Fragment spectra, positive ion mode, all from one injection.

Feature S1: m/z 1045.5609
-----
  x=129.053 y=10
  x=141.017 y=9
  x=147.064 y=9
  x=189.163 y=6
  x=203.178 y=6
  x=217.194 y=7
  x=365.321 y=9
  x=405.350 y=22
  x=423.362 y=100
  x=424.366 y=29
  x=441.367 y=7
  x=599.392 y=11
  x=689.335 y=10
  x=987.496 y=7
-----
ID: Composition C52H85O21+; not identified further. This scan alone may not settle the call. Eluted at 5.3 min.

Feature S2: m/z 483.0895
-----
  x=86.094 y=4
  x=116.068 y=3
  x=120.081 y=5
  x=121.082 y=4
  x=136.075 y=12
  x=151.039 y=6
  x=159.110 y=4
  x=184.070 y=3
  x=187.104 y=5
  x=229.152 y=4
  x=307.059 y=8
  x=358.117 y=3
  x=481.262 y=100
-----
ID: Composition C22H20NaO11+; not identified further. Another ion of the same compound would help confirm this. Much of the strong signal is not assigned to this ion. Eluted at 3.1 min.

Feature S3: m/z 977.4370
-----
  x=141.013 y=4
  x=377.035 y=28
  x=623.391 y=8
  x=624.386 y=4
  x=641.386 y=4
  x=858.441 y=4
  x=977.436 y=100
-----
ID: Tentative composition C47H70NaO20+. Eluted at 4.9 min.
Structure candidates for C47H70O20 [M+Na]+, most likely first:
- CC1(C)CCC2(C(=O)OC3OC(CO)C(O)C(O)C3O)CCC3(C)C(=CCC4C5(C)CCC(OC6OC(C(=O)O)C7OC(O)(C(=O)O)C(OCC(=O)O)OC7C6O)C(C)(C)C5CCC43C)C2C1, p=0.42
- none of these, p=0.58

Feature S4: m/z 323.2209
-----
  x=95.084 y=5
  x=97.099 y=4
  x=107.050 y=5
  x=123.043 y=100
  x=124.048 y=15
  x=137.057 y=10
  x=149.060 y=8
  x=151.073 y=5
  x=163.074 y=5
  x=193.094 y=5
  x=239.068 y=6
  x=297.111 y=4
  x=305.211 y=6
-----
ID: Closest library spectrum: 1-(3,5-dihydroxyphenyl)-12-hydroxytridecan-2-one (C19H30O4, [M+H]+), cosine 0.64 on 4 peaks; too weak to name it. Eluted at 5.1 min.

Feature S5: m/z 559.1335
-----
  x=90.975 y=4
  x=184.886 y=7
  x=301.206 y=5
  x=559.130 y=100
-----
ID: Likely siloxane background ion. This scan alone may not settle the call. Eluted at 8.2 min.

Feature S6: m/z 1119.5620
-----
  x=127.038 y=21 <C6H7O3+>
  x=141.016 y=12 <C6H5O4+>
  x=169.049 y=17 <C8H9O4+>
  x=187.059 y=43 <C8H11O5+>
  x=205.070 y=100 <C8H13O6+>
  x=241.068 y=17 <C11H13O6+>
  x=283.079 y=12 <C13H15O7+>
  x=319.101 y=11 <C13H19O9+>
  x=337.110 y=11 <C13H21O10+>
  x=421.345 y=41 <C30H45O+>
  x=439.357 y=57 <C30H47O2+>
  x=440.360 y=20
  x=457.367 y=32 <C30H49O3+>
  x=458.372 y=11
-----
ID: Likely formula C54H86O24 ([M+H]+, ion C54H87O24+). Eluted at 4.3 min.

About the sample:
Organism: Mus musculus
Acquired on: maXis
Sample: sex: male; health: healthy; method: C18 reverse phase, positive ESI, Bruker maXis Impact; extract: 50% methanol; time: day 0; material: feces; treatment: Salmonella infection
Project: SEED - Mouse Fecal Samples
